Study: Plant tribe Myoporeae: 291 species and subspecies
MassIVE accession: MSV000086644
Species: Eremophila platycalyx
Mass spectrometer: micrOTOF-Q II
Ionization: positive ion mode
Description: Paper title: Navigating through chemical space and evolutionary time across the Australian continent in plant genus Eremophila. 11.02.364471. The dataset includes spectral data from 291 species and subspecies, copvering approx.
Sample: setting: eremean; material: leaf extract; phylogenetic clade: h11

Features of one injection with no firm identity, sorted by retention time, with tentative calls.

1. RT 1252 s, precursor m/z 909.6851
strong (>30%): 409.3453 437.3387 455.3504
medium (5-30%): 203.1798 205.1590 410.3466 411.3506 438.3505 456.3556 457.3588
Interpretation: Tentative composition C60H93O6+. This scan alone may not settle the call.
Assigned peaks: m/z 203.1798 C15H23+ | m/z 205.1590 C14H21O+ | m/z 409.3453 C29H45O+ | m/z 437.3387 C30H45O2+ | m/z 455.3504 C30H47O3+

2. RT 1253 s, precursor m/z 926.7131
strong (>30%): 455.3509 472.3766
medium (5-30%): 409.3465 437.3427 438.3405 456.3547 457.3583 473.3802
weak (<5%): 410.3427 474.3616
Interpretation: Tentative composition C60H96NO6+. Another ion of the same compound would help confirm this.
Assigned peaks: m/z 409.3465 C29H45O+ | m/z 437.3427 C30H45O2+ | m/z 438.3405 C29H44NO2+ | m/z 455.3509 C30H47O3+ | m/z 472.3766 C30H50NO3+

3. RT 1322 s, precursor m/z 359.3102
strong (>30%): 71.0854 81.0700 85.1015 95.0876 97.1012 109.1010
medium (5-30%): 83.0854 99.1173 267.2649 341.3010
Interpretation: Probably MG 18:0, C21H42O4, as [M+H]+.
Assigned peaks: m/z 71.0854 C5H11+ | m/z 81.0700 C6H9+ | m/z 83.0854 C6H11+ | m/z 85.1015 C6H13+ | m/z 97.1012 C7H13+ | m/z 99.1173 C7H15+ | m/z 109.1010 C8H13+ | m/z 267.2649 C18H35O+ (C3H8O3 lost) | m/z 341.3010 C21H41O3+ (H2O lost)

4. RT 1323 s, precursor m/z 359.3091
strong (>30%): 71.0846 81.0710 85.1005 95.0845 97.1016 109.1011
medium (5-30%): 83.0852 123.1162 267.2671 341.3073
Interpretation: Probably MG 18:0, C21H42O4, as [M+H]+.
Assigned peaks: m/z 71.0846 C5H11+ | m/z 81.0710 C6H9+ | m/z 83.0852 C6H11+ | m/z 85.1005 C6H13+ | m/z 95.0845 C7H11+ | m/z 97.1016 C7H13+ | m/z 109.1011 C8H13+ | m/z 123.1162 C9H15+ | m/z 267.2671 C18H35O+ (C3H8O3 lost) | m/z 341.3073 C21H41O3+ (H2O lost)

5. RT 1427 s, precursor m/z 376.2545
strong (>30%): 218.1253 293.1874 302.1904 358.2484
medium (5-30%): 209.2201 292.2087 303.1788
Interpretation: Likely formula C21H33N3O3 ([M+H]+, ion C21H34N3O3+). This scan alone may not settle the call.
Candidates for C21H33N3O3 [M+H]+, with the chance of each: CC(C)(C)C(=O)Nc1cc(NC(=O)C(C)(C)C)cc(NC(=O)C(C)(C)C)c1, p=0.47 | N-[3,5-bis(2-methylbutanoylamino)phenyl]-2-methylbutanamide, CCC(C)C(=O)Nc1cc(NC(=O)C(C)CC)cc(NC(=O)C(C)CC)c1, p=0.03 | other, p=0.50
Assigned peaks: m/z 358.2484 C21H32N3O2+ (H2O lost)

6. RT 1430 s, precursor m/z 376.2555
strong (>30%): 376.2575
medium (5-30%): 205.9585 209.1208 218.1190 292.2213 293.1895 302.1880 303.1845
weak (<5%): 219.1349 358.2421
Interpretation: Tentative composition C21H34N3O3+. This scan alone may not settle the call.

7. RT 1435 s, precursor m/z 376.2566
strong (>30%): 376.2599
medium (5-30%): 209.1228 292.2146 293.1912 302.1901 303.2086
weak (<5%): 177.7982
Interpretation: Tentative composition C21H34N3O3+. This scan alone may not settle the call.
Candidates for C21H33N3O3 [M+H]+, with the chance of each: CC(C)(C)C(=O)Nc1cc(NC(=O)C(C)(C)C)cc(NC(=O)C(C)(C)C)c1, p=0.35 | N-[3,5-bis(2-methylbutanoylamino)phenyl]-2-methylbutanamide, CCC(C)C(=O)Nc1cc(NC(=O)C(C)CC)cc(NC(=O)C(C)CC)c1, p=0.06 | other, p=0.59
Assigned peaks: m/z 303.2086 C18H27N2O2+ (C3H7NO lost) | m/z 376.2599 precursor

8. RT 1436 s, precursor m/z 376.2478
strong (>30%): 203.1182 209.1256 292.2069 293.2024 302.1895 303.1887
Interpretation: Tentative composition C22H34NO4+. This scan alone may not settle the call.

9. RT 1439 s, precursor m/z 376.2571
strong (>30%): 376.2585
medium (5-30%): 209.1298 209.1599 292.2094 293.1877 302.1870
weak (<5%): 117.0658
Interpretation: Tentatively CC(C)(C)C(=O)Nc1cc(NC(=O)C(C)(C)C)cc(NC(=O)C(C)(C)C)c1 (C21H33N3O3, [M+H]+). This scan alone may not settle the call.
Candidates for C21H33N3O3 [M+H]+, with the chance of each: CC(C)(C)C(=O)Nc1cc(NC(=O)C(C)(C)C)cc(NC(=O)C(C)(C)C)c1, p=0.56 | N-[3,5-bis(2-methylbutanoylamino)phenyl]-2-methylbutanamide, CCC(C)C(=O)Nc1cc(NC(=O)C(C)CC)cc(NC(=O)C(C)CC)c1, p=0.04 | other, p=0.40
Assigned peaks: m/z 117.0658 C4H9N2O2+ | m/z 209.1298 C11H17N2O2+ | m/z 302.1870 C17H24N3O2+ (C4H10O lost) | m/z 376.2585 precursor

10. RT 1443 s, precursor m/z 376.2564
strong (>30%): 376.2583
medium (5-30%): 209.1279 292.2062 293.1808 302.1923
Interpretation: Tentative composition C21H34N3O3+. This scan alone may not settle the call.

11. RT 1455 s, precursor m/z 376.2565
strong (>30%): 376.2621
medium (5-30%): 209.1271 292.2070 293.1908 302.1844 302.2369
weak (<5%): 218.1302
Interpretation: Composition C21H34N3O3+; not identified further.
Assigned peaks: m/z 209.1271 C11H17N2O2+ | m/z 302.1844 C17H24N3O2+ (C4H10O lost) | m/z 376.2621 precursor

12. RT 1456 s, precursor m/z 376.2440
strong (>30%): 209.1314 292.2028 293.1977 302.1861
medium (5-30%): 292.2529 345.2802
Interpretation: Tentative composition C22H34NO4+. This scan alone may not settle the call.
Candidates for C22H33NO4 [M+H]+, with the chance of each: Neotuberostemonine, CCC1C2CCCCN3C(C4CC(C)C(=O)O4)CC(C4C(C)C(=O)OC14)C23, p=0.11 | other, p=0.89

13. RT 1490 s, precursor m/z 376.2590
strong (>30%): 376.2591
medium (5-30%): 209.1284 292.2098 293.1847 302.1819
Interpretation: Tentative composition C21H34N3O3+. This scan alone may not settle the call.

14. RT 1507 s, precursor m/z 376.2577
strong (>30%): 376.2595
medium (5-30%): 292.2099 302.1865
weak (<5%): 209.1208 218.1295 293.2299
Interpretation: Tentative composition C21H34N3O3+. This scan alone may not settle the call.

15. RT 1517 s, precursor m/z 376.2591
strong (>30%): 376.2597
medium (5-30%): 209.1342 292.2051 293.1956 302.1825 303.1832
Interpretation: Tentatively CC(C)(C)C(=O)Nc1cc(NC(=O)C(C)(C)C)cc(NC(=O)C(C)(C)C)c1 (C21H33N3O3, [M+H]+).
Candidates for C21H33N3O3 [M+H]+, with the chance of each: CC(C)(C)C(=O)Nc1cc(NC(=O)C(C)(C)C)cc(NC(=O)C(C)(C)C)c1, p=0.69 | other, p=0.31
Assigned peaks: m/z 302.1825 C17H24N3O2+ (C4H10O lost) | m/z 376.2597 precursor

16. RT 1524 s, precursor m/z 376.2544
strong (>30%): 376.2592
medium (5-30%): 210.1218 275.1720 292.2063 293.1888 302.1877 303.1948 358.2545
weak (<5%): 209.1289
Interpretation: Tentative composition C21H34N3O3+.
Candidates for C21H33N3O3 [M+H]+, with the chance of each: CC(C)(C)C(=O)Nc1cc(NC(=O)C(C)(C)C)cc(NC(=O)C(C)(C)C)c1, p=0.43 | CC(C)CC(=O)Nc1cc(NC(=O)C(C)(C)C)cc(NC(=O)C(C)(C)C)c1, p=0.04 | other, p=0.53
Assigned peaks: m/z 209.1289 C11H17N2O2+ | m/z 210.1218 C10H16N3O2+ | m/z 275.1720 C16H23N2O2+ | m/z 302.1877 C17H24N3O2+ (C4H10O lost) | m/z 303.1948 C19H27O3+ (C2H7N3 lost) | m/z 376.2592 precursor

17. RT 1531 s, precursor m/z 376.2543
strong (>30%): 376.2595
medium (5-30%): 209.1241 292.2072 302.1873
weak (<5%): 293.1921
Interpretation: Tentative composition C21H34N3O3+. This scan alone may not settle the call.

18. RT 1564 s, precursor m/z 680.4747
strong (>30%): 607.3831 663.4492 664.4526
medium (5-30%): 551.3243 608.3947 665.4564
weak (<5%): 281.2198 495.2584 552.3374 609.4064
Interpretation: Tentative composition C42H67NO4P+. Another ion of the same compound would help confirm this.
Assigned peaks: m/z 551.3243 C34H48O4P+ | m/z 663.4492 C42H64O4P+ (NH3 lost)

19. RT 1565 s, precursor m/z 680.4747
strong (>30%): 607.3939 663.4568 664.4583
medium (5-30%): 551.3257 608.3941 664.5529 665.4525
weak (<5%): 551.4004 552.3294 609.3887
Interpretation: Tentative composition C42H67NO4P+. Another ion of the same compound would help confirm this.
Assigned peaks: m/z 551.3257 C34H48O4P+ | m/z 552.3294 C33H47NO4P+ | m/z 607.3939 C38H56O4P+ (C4H11N lost) | m/z 663.4568 C42H64O4P+ (NH3 lost)

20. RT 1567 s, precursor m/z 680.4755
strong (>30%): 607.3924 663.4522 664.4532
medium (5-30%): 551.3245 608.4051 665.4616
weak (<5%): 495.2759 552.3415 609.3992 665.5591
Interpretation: Tentative composition C42H67NO4P+. Another ion of the same compound would help confirm this.
Assigned peaks: m/z 551.3245 C34H48O4P+ | m/z 607.3924 C38H56O4P+ (C4H11N lost) | m/z 663.4522 C42H64O4P+ (NH3 lost) | m/z 664.4532 C41H63NO4P+ (CH4 lost)

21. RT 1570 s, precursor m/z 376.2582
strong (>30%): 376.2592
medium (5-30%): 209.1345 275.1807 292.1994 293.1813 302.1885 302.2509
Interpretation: Tentative composition C21H34N3O3+. Another ion of the same compound would help confirm this.

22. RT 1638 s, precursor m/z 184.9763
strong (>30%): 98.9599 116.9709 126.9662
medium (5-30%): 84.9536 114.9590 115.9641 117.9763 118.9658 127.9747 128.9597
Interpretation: Reads as inorganic or metal-containing ion.

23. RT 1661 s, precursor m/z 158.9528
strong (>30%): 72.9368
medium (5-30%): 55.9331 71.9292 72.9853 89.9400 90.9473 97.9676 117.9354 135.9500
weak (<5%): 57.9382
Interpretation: Reads as inorganic or metal-containing ion.

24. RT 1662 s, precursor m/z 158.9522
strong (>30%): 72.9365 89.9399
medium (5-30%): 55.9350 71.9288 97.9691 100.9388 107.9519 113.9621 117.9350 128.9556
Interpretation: Reads as inorganic or metal-containing ion.

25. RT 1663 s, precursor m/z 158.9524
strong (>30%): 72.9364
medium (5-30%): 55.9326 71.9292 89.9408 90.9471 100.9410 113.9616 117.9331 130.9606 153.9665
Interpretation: Reads as inorganic or metal-containing ion.

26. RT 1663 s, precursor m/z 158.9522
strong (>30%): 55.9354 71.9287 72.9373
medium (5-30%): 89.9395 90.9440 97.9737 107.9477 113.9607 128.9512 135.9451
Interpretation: Reads as inorganic or metal-containing ion.

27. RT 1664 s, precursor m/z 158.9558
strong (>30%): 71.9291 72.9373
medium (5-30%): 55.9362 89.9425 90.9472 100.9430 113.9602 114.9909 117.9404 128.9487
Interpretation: Reads as inorganic or metal-containing ion.

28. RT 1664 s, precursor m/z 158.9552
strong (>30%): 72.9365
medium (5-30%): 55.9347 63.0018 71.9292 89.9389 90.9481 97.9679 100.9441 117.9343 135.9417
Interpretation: Reads as inorganic or metal-containing ion.

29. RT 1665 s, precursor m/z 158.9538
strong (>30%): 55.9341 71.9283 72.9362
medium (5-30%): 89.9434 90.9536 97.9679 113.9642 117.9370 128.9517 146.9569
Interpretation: Reads as inorganic or metal-containing ion.

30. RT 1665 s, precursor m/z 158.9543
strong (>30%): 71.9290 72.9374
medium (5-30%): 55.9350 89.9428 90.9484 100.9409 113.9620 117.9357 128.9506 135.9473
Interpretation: Reads as inorganic or metal-containing ion.
